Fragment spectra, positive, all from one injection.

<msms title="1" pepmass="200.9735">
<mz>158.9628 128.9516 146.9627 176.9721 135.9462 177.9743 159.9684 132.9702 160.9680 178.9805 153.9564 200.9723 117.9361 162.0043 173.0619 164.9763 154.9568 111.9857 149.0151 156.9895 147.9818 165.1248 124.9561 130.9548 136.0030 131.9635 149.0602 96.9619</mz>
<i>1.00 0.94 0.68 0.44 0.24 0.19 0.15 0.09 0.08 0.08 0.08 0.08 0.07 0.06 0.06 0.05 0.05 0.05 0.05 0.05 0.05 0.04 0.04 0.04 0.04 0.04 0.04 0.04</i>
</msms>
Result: Likely inorganic or metal-containing ion. Confidence 0.80. Observed at 852 s.

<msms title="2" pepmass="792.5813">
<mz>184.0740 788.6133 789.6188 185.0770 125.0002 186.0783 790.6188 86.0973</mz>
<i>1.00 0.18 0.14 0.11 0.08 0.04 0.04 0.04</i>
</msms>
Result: A weak lead: PC O-38:7, C46H80NO7P, [M+H]+. The selected precursor is its M+2 isotope peak. Confidence 0.63. Observed at 739 s.

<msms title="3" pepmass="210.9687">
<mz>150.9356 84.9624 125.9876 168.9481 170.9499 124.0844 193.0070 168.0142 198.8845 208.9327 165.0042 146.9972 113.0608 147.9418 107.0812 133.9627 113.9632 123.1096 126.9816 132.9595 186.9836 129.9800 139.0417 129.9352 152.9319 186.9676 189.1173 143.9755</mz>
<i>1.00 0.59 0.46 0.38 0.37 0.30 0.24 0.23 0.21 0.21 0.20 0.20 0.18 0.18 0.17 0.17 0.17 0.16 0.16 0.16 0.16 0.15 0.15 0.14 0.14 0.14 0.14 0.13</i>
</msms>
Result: Likely inorganic or metal-containing ion. Confidence 0.65. Observed at 832 s.

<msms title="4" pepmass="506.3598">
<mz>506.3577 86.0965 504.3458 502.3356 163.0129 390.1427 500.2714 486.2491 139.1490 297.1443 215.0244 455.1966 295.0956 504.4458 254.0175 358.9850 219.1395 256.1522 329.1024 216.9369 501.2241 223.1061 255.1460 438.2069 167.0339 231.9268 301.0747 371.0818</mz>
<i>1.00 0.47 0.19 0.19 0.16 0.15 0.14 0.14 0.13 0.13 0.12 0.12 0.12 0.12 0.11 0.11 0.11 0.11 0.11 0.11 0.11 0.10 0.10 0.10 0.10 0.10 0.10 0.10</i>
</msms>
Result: Low-mass fragments fit 139.1490 C10H19+, 86.0965 C5H12N+. Possible markers: 86.0965 (leucine or isoleucine immonium). Observed at 789 s.

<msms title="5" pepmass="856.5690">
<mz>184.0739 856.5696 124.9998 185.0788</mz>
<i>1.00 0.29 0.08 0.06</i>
<assignment>"C5H15NO4P+" "precursor" "C2H6O4P+" ""</assignment>
</msms>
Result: Ion formula probably C46H83NO11P+. This ion alone may not settle the call. Confidence 0.58. Observed at 718 s.

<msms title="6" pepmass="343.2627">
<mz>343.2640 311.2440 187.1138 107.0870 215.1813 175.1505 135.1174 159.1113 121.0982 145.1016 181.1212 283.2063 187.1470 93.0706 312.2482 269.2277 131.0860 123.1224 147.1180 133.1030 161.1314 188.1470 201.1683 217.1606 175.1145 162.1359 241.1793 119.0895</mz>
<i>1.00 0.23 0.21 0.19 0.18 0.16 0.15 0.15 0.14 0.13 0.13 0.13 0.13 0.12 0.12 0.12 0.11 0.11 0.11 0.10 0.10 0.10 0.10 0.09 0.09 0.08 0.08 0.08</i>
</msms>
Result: Ion formula probably C23H35O2+. Observed at 683 s.

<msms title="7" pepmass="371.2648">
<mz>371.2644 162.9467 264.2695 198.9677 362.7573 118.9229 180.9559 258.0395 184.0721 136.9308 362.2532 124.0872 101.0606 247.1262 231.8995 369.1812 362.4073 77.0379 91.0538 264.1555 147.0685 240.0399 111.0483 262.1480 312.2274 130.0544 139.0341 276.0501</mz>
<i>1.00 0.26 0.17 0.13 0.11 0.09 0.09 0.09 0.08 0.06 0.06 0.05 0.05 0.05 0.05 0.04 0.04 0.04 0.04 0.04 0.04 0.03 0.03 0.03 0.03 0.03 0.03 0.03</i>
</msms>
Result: Low-mass fragments fit 124.0872 C6H10N3+, 101.0606 C5H9O2+. Observed at 804 s.

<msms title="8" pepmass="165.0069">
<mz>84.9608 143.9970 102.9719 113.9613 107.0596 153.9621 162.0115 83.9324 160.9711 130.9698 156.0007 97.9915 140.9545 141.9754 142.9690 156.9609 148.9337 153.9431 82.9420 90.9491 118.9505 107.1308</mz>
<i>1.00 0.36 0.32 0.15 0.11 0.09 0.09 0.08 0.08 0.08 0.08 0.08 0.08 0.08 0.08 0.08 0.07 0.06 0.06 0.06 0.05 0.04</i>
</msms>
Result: Likely inorganic or metal-containing ion. Confidence 0.65. Observed at 828 s.

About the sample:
Organism or sample type: Mus musculus
Instrument: maXis 4G
Preparation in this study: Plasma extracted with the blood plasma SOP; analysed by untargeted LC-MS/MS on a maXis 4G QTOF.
Group: germ-free mouse
Study: Nobel twin study blood plasma
Tags: blood, serum, twins, NAFLD, Cirrhosis
